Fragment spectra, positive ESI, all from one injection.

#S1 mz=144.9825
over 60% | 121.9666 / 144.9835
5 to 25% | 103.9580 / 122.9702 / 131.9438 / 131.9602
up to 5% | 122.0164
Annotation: Likely chromium adduct ion: CrC2H7NO3+. This scan alone may not settle the call. Estimated probability 0.83. Eluted at 5.9 min.

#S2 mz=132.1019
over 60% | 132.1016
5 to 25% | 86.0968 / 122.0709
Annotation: [M+H]+ of C6H13NO2; a weak lead is Leucine, CC(C)CC(N)C(=O)O or something close to it. Class: Carboxylic acids and derivatives. This scan alone may not settle the call. Estimated probability 0.57. Eluted at 4.2 min.
Structure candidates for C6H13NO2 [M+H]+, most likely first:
- Leucine, CC(C)CC(N)C(=O)O 0.57
- Isoleucine, CCC(C)C(N)C(=O)O 0.06
- something else 0.37
Annotated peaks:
- m/z 86.0968 C5H12N+ loss of CH2O2
- m/z 132.1016 precursor

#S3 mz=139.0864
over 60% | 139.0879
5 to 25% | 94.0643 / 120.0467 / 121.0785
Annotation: The ion is C7H11N2O+. This scan alone may not settle the call. Eluted at 4.8 min.

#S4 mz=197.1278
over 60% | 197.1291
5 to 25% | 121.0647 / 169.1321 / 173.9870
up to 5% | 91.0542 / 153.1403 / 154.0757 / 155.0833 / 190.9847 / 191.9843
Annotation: Ion formula probably C10H17N2O2+. Estimated probability 0.52. Eluted at 5.5 min.
Structure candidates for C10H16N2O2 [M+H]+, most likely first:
- 3,4-bis(propylamino)cyclobut-3-ene-1,2-dione, CCCNc1c(NCCC)c(=O)c1=O 0.12
- something else 0.88
Annotated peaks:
- m/z 91.0542 C7H7+
- m/z 121.0647 C8H9O+ loss of C2H8N2O
- m/z 153.1403 C9H17N2+ loss of CO2
- m/z 169.1321 C9H17N2O+ loss of CO
- m/z 197.1291 precursor

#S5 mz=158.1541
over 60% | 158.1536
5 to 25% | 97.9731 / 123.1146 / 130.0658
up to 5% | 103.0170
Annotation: Ion formula probably C9H20NO+. Eluted at 4.5 min.

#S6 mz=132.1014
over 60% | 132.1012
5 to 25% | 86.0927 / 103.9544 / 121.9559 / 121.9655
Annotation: The ion is C6H14NO2+. Eluted at 5.9 min.

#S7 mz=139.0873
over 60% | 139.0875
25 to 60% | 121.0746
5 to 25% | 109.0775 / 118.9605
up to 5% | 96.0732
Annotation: The ion is C7H11N2O+. This scan alone may not settle the call. Estimated probability 0.97. Eluted at 4.2 min.
Annotated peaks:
- m/z 109.0775 C6H9N2+ loss of CH2O
- m/z 121.0746 C7H9N2+ loss of H2O
- m/z 139.0875 precursor

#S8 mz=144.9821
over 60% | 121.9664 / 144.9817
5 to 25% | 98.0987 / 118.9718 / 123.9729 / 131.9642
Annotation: Ion formula probably C5H2N2NaS+. This scan alone may not settle the call. Much of the strong signal is not assigned to this ion. Eluted at 6.1 min.

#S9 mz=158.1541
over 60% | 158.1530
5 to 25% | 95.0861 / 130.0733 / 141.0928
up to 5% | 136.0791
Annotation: Ion formula probably C9H20NO+. Eluted at 4.4 min.

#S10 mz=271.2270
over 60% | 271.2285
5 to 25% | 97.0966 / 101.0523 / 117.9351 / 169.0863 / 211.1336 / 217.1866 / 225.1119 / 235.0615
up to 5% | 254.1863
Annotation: Ion formula probably C16H31O3+. This scan alone may not settle the call. Eluted at 6.0 min.

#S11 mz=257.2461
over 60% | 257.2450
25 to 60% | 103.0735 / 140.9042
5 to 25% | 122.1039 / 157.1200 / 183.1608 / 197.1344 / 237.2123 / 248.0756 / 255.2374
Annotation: Ion formula probably C16H33O2+. This scan alone may not settle the call. Eluted at 6.2 min.

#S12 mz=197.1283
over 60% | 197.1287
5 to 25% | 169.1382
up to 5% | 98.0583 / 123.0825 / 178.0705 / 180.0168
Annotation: Ion formula probably C10H17N2O2+. This scan alone may not settle the call. Eluted at 5.4 min.

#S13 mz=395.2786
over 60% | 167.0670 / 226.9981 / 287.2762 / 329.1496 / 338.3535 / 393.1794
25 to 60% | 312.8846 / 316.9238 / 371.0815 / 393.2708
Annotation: Ion formula probably C21H40NaO5+. This ion alone may not settle the call. Eluted at 6.2 min.

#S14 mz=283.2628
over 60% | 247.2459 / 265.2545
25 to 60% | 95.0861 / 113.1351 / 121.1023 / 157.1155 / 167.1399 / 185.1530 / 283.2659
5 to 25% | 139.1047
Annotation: The ion is C18H35O2+. Much of the strong signal is not assigned to this ion. Eluted at 6.4 min.

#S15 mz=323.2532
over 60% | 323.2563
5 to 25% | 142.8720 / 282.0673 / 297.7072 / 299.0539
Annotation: Ion formula probably C20H35O3+. This scan alone may not settle the call. Eluted at 6.4 min.

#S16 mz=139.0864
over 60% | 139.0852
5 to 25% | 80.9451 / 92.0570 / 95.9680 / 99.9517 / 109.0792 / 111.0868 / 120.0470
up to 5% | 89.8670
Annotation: The ion is C7H11N2O+. This scan alone may not settle the call. Eluted at 3.7 min.

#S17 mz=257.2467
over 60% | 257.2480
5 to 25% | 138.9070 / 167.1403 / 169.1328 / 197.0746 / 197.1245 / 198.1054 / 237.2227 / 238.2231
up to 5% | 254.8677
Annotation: Ion formula probably C16H33O2+. This scan alone may not settle the call. Eluted at 4.7 min.

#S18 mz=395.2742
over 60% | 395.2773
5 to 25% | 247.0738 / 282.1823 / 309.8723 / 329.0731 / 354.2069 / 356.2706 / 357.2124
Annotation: Ion formula probably C21H40NaO5+. This ion alone may not settle the call. Eluted at 6.4 min.

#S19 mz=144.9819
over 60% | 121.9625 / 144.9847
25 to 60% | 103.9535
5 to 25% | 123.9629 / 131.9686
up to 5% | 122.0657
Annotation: Likely inorganic or metal-containing ion. Estimated probability 0.80. Eluted at 6.2 min.

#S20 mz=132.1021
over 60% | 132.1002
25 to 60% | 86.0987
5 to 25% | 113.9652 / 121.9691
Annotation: The ion is C6H14NO2+. Eluted at 5.3 min.

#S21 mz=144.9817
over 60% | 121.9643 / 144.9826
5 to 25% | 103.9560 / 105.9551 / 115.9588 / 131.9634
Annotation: Ion formula probably C5H2N2NaS+. This scan alone may not settle the call. Much of the strong signal is not assigned to this ion. Eluted at 6.4 min.

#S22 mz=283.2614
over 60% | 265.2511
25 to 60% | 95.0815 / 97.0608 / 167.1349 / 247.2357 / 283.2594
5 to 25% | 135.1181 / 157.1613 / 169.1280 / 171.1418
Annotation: Ion C18H35O2+, likely [M+H]+ of C18H34O2; structure open. Much of the strong signal is not assigned to this ion. Eluted at 6.4 min.

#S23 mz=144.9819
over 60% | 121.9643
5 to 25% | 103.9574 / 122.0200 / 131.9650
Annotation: Likely inorganic or metal-containing ion. Estimated probability 0.80. Eluted at 6.1 min.

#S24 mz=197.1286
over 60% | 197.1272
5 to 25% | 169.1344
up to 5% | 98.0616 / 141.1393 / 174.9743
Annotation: Ion C10H17N2O2+, likely [M+H]+ of C10H16N2O2; structure open. Estimated probability 0.71. Eluted at 5.1 min.
Annotated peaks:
- m/z 98.0616 C5H8NO+ loss of C5H9NO
- m/z 141.1393 C8H17N2+ loss of C2O2
- m/z 169.1344 C9H17N2O+ loss of CO
- m/z 197.1272 precursor

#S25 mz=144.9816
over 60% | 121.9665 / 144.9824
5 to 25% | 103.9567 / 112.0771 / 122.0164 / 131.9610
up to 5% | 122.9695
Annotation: Likely inorganic or metal-containing ion. Estimated probability 0.80. Eluted at 6.2 min.

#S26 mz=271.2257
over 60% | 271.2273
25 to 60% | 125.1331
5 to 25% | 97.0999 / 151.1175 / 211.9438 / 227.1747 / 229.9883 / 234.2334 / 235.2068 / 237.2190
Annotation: Ion formula probably C16H31O3+. This scan alone may not settle the call. Estimated probability 0.73. Eluted at 6.0 min.
Annotated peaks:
- m/z 97.0999 C7H13+
- m/z 125.1331 C9H17+
- m/z 235.2068 C16H27O+ loss of 2 H2O
- m/z 271.2273 precursor

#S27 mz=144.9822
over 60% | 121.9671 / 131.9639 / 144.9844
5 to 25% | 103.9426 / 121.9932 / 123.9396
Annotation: Ion formula probably C5H2N2NaS+. Much of the strong signal is not assigned to this ion. Eluted at 6.1 min.

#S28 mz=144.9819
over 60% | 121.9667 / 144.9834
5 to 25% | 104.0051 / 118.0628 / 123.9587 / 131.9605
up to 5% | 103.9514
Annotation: Likely inorganic or metal-containing ion. This scan alone may not settle the call. Estimated probability 0.78. Eluted at 5.4 min.

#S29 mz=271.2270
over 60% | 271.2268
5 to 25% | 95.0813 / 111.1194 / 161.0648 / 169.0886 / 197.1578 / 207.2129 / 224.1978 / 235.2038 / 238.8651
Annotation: Ion formula probably C16H31O3+. This scan alone may not settle the call. Eluted at 5.9 min.

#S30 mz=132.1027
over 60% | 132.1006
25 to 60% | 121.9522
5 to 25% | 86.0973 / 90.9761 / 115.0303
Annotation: Ion formula probably C6H14NO2+. Eluted at 5.9 min.

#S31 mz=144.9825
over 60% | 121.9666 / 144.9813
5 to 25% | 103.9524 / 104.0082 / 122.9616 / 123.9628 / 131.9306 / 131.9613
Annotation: Ion formula probably C5H2N2NaS+. This scan alone may not settle the call. Much of the strong signal is not assigned to this ion. Eluted at 6.2 min.

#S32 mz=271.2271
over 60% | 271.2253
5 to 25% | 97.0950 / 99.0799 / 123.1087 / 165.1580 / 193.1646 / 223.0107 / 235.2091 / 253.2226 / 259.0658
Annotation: Ion formula probably C16H31O3+. This scan alone may not settle the call. Eluted at 5.9 min.

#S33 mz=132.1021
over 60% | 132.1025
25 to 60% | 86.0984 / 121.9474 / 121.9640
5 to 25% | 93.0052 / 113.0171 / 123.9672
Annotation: Ion formula probably C6H14NO2+. Eluted at 5.8 min.

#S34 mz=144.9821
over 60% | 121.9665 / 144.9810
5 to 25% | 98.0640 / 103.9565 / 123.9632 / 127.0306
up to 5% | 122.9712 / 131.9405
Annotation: Likely inorganic or metal-containing ion. Estimated probability 0.80. Eluted at 6.3 min.

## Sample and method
MS platform: maXis
Study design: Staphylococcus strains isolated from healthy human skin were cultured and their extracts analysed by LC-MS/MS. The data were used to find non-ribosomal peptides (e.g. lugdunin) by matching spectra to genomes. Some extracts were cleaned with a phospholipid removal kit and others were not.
Run details: run type: blank
Data set: Staphylococcus healthy skin isolates
Repository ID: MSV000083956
